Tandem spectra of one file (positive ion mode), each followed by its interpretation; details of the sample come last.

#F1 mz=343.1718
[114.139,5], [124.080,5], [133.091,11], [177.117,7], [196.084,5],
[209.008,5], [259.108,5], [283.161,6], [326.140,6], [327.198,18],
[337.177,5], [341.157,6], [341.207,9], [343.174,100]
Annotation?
Unassigned. Retention 2.9 min.

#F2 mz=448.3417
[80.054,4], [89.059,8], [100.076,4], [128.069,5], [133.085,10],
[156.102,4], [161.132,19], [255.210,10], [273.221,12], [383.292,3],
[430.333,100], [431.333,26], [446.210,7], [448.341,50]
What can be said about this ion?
The ion is C27H46NO4+. Retention 3.0 min.

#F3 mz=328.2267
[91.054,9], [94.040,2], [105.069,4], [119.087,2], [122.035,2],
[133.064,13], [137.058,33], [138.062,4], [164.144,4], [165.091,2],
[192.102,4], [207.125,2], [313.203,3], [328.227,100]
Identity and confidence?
Ion formula probably C21H30NO2+. (p = 0.65). Retention 3.0 min.
Fragment ions: 91.054: C7H7+; 105.069: C8H9+; 133.064: C9H9O+ (C12H21NO lost); 137.058: C8H9O2+ (C13H21N lost); 192.102: C11H14NO2+ (C10H16 lost); 328.227: C21H30NO2+ precursor

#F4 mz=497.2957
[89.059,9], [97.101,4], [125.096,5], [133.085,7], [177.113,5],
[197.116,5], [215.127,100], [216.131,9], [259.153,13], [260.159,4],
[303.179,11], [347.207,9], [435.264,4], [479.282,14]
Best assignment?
C23H45O11+; most likely C23H44O11 as [M+H]+. No structure assigned. (p = 0.84). Retention 3.0 min.
Candidates for C23H44O11 [M+H]+, with the chance of each: O=C(CCCCCCCC(=O)OCCOCCOCCOCCO)OCCOCCOCCO (in silico) 0.08; O=C(O)CCCCCCCC(=O)OCCOCCOCCOCCOCCOCCOCCO (in silico) 0.05; not listed 0.87
Fragment ions: 89.059: C4H9O2+; 97.101: C7H13+; 125.096: C8H13O+; 133.085: C6H13O3+; 197.116: C11H17O3+; 215.127: C11H19O4+; 259.153: C13H23O5+; 303.179: C15H27O6+ (C8H18O5 lost); 479.282: C23H43O10+ (H2O lost)

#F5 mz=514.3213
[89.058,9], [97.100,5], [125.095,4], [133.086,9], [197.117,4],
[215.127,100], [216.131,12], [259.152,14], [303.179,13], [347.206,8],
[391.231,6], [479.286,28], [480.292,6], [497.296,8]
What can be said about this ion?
C23H48NO11+; most likely C23H44O11 as [M+NH4]+. No structure assigned. This scan alone may not settle the call. (p = 0.88). Retention 3.0 min.
Candidates for C23H44O11 [M+NH4]+, with the chance of each: O=C(O)CCCCCCCC(=O)OCCOCCOCCOCCOCCOCCOCCO (in silico) 0.16; not listed 0.84
Fragment ions: 125.095: C8H13O+; 133.086: C6H13O3+; 197.117: C11H17O3+; 215.127: C11H19O4+; 259.152: C13H23O5+

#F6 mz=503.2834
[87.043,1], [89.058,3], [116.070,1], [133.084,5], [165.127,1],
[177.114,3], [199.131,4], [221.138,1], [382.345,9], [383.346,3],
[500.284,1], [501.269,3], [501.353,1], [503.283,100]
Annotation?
Fragments with one fitting formula: 165.127 C11H17O+, 116.070 C5H10NO2+. Retention 3.1 min.

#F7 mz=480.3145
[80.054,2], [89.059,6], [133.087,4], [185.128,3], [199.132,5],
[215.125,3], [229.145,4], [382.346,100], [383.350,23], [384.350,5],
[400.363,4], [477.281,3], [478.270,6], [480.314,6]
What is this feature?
C27H46NO4S+; most likely C27H45NO4S as [M+H]+. No structure assigned. Class: Steroids and steroid derivatives. This scan alone may not settle the call. (p = 0.74). Retention 3.1 min.
Fragment ions: 199.132: C11H19O3+; 382.346: C27H44N+ (H2O4S lost); 480.314: C27H46NO4S+ precursor

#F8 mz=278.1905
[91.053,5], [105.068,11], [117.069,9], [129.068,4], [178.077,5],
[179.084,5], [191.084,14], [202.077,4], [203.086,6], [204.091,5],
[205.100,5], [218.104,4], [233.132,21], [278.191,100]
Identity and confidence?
Neutral losses: C2H7N to 233.132. Fragments with one fitting formula: 117.069 C9H9+, 91.053 C7H7+. Often a marker: 91.053 (benzyl or tropylium); isomers are possible. Retention 3.2 min.

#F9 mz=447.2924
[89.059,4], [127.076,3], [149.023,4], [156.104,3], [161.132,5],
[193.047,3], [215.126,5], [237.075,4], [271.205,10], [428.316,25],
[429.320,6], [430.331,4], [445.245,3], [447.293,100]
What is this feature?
Ion formula probably C21H44NaO8+. Another ion of the same compound would help confirm this. Retention 3.2 min.

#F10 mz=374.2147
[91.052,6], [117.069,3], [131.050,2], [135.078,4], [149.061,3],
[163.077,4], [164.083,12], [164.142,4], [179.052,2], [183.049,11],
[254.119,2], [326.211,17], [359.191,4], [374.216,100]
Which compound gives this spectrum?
Neutral losses: CH4S to 326.211. Fragments with one fitting formula: 117.069 C9H9+. Retention 3.2 min.

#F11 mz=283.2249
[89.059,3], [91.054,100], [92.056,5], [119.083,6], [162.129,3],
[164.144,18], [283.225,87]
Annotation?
The ion is C20H28N+. Class: Benzene and substituted derivatives. What was isolated is the M+1 isotope of that ion. (p = 0.93). Retention 3.3 min.

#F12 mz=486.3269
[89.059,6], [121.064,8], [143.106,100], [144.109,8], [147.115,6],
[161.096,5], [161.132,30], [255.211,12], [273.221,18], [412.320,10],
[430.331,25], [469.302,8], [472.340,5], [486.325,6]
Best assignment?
[M+NH4]+ of C22H44O10; best candidate, uncertain: CCCCCC(=O)OCCOCCOCCOCCOCCOCCOCCOCCO. (p = 0.55). Retention 3.3 min.
Candidates for C22H44O10 [M+NH4]+, with the chance of each: CCCCCC(=O)OCCOCCOCCOCCOCCOCCOCCOCCO 0.55; not listed 0.45
Fragment ions: 89.059: C4H9O2+; 121.064: C8H9O+; 143.106: C8H15O2+; 161.096: C11H13O+; 161.132: C12H17+; 486.325: C22H48NO10+ precursor

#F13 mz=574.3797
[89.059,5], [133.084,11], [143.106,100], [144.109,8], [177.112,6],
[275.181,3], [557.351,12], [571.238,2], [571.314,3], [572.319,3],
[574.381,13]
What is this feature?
[M+NH4]+ of C26H52O12, probably CCCCCC(=O)OCCOCCOCCOCCOCCOCCOCCOCCOCCOCCO. Class: Fatty Acyls. (p = 0.70). Retention 3.3 min.
Candidates for C26H52O12 [M+NH4]+, with the chance of each: CCCCCC(=O)OCCOCCOCCOCCOCCOCCOCCOCCOCCOCCO 0.70; CCC(C)(C)C(=O)OCCOCCOCCOCCOCCOCCOCCOCCOCCOCCO 0.04; not listed 0.26
Fragment ions: 89.059: C4H9O2+ (piece *CCOCCO); 143.106: C8H15O2+ (piece *CCOC(=O)CCCCC); 177.112: C8H17O4+ (piece *CCOCCOCCOCCO); 557.351: C26H53O12+ (NH3 lost); 574.381: C26H56NO12+ precursor

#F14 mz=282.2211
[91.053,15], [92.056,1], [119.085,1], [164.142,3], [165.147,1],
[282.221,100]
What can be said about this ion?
[M+H]+ of C20H27N; best candidate, uncertain: Alverine, CCN(CCCc1ccccc1)CCCc1ccccc1. Class: Benzene and substituted derivatives. (p = 0.64). Retention 3.4 min.
Candidates for C20H27N [M+H]+, with the chance of each: Alverine, CCN(CCCc1ccccc1)CCCc1ccccc1 0.64; 5-phenyl-N-(1-phenylpropan-2-yl)pentan-1-amine, CC(Cc1ccccc1)NCCCCCc1ccccc1 0.08; not listed 0.28
Fragment ions: 91.053: C7H7+ (C13H21N lost); 119.085: C9H11+ (C11H17N lost); 164.142: C11H18N+ (C9H10 lost); 282.221: C20H28N+ precursor

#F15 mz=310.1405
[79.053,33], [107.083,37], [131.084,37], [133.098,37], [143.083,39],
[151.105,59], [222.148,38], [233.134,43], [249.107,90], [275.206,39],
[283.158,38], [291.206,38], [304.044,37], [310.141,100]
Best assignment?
Ion formula probably C17H19F3NO+. This scan alone may not settle the call. Retention 3.4 min.

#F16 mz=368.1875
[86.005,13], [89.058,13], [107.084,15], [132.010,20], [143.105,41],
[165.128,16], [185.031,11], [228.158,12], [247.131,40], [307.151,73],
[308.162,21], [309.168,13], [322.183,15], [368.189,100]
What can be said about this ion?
Unknown. Retention 3.4 min.

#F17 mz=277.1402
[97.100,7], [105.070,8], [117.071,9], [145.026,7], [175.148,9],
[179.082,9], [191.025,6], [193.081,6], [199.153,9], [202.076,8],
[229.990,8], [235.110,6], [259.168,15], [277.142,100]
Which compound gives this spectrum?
Fragments with one fitting formula: 105.070 C8H9+, 97.100 C7H13+. Retention 3.5 min.

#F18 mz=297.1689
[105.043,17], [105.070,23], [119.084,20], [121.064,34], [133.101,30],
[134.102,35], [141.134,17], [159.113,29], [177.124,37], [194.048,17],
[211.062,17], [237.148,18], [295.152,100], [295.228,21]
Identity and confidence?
Ion formula probably C16H25O5+. Some main peaks are unassigned, so the spectrum may be mixed. Retention 3.5 min.

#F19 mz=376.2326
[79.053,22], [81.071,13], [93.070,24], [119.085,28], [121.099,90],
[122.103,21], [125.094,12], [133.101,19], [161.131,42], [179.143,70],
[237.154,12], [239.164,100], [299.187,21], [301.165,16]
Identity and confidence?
The ion is C18H34NO7+. This scan alone may not settle the call. Retention 3.6 min.

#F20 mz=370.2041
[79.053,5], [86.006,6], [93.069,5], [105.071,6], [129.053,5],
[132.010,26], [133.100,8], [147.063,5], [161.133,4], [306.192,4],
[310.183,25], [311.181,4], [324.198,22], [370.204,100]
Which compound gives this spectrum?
Ion formula probably C19H32NO4S+. (p = 0.89). Retention 3.6 min.
Fragment ions: 79.053: C6H7+; 86.006: C3H4NS+; 93.069: C7H9+; 129.053: C6H9O3+; 132.010: C4H6NO2S+; 133.100: C10H13+; 324.198: C18H30NO2S+ (CH2O2 lost)

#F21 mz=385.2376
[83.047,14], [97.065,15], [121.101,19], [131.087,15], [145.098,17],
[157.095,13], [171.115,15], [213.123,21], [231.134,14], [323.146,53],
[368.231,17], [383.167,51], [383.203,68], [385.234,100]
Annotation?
Ion formula probably C24H33O4+. Some main peaks are unassigned, so the spectrum may be mixed. Retention 3.6 min.

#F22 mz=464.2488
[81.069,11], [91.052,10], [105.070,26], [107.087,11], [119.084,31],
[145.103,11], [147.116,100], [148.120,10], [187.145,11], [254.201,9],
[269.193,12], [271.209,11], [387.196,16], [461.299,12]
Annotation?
Tentatively CC(=CCC(COC1OC(CO)C(O)C(O)C1O)C(C)C(=O)O)CC1CC(C)C(=O)O1 or a related isomer (C21H34O10, [M+NH4]+). (p = 0.60). Retention 3.8 min.
Candidates for C21H34O10 [M+NH4]+, with the chance of each: CC(=CCC(COC1OC(CO)C(O)C(O)C1O)C(C)C(=O)O)CC1CC(C)C(=O)O1 0.60; not listed 0.40
Fragment ions: 81.069: C6H9+; 105.070: C8H9+; 147.116: C11H15+

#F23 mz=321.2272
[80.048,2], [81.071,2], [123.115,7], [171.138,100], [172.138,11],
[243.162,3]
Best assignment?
C16H33O6+; most likely C16H32O6 as [M+H]+. No structure assigned. Class: Fatty Acyls. This scan alone may not settle the call. (p = 0.91). Retention 3.8 min.
Candidates for C16H32O6 [M+H]+, with the chance of each: 2-[2-[2-(2-hydroxyethoxy)ethoxy]ethoxy]ethyl octanoate, CCCCCCCC(=O)OCCOCCOCCOCCO 0.35; not listed 0.65
Fragment ions: 171.138: C10H19O2+ (C6H14O4 lost)

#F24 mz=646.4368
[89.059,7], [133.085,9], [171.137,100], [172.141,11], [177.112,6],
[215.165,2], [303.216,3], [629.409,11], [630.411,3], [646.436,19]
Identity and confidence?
[M+NH4]+ of C30H60O13, probably CCCCCCCC(=O)OCCOCCOCCOCCOCCOCCOCCOCCOCCOCCOCCO. Class: Fatty Acyls. (p = 0.73). Retention 3.9 min.
Candidates for C30H60O13 [M+NH4]+, with the chance of each: CCCCCCCC(=O)OCCOCCOCCOCCOCCOCCOCCOCCOCCOCCOCCO 0.73; CCCCC(CC)C(=O)OCCOCCOCCOCCOCCOCCOCCOCCOCCOCCOCCO 0.07; not listed 0.20
Fragment ions: 89.059: C4H9O2+ (piece *CCOCCO); 133.085: C6H13O3+ (piece *CCOCCOCCO); 171.137: C10H19O2+ (piece *CCOC(=O)CCCCCCC); 177.112: C8H17O4+ (piece *CCOCCOCCOCCO); 629.409: C30H61O13+ (NH3 lost); 646.436: C30H64NO13+ precursor

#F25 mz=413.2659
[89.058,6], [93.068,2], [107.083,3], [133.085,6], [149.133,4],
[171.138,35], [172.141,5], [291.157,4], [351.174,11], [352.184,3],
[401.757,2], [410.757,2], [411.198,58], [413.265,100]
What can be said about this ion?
Ion formula probably C24H38NaO4+. This scan alone may not settle the call. Retention 4.0 min.

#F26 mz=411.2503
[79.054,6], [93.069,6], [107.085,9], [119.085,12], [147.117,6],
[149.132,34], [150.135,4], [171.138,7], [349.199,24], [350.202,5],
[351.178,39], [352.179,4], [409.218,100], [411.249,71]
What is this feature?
The ion is C24H36NaO4+. Another ion of the same compound would help confirm this. Retention 4.0 min.

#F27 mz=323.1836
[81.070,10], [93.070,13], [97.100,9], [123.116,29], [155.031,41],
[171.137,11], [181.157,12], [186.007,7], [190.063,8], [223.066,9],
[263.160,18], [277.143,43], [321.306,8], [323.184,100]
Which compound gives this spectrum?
Fragments with one fitting formula: 171.137 C10H19O2+, 123.116 C9H15+, 93.070 C7H9+, 81.070 C6H9+. Retention 4.1 min.

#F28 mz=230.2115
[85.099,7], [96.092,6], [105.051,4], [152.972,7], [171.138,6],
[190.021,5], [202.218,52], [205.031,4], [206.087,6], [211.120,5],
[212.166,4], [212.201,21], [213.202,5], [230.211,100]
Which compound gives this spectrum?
The ion is C13H28NO2+. This scan alone may not settle the call. Retention 4.1 min.

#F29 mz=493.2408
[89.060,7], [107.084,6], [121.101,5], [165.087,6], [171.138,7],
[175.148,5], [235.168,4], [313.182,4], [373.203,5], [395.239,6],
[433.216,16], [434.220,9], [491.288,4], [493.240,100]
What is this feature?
Ion formula probably C24H38NaO9+. (p = 0.80). Retention 4.1 min.
Fragment ions: 89.060: C4H9O2+; 107.084: C8H11+; 121.101: C9H13+; 165.087: C8H14NaO2+; 175.148: C13H19+; 235.168: C15H23O2+; 395.239: C20H36NaO6+ (C4H2O3 lost); 433.216: C22H34NaO7+ (C2H4O2 lost); 493.240: C24H38NaO9+ precursor

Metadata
Species: Homo sapiens
MS platform: maXis
Preparation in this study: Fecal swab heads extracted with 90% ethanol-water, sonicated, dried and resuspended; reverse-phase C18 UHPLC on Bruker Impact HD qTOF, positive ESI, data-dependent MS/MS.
Extract: 90% ethanol-water
Material: feces (swab extract)
Title: AMG Veg 500 09222016
Keywords: fecal, American Gut, plant eaters
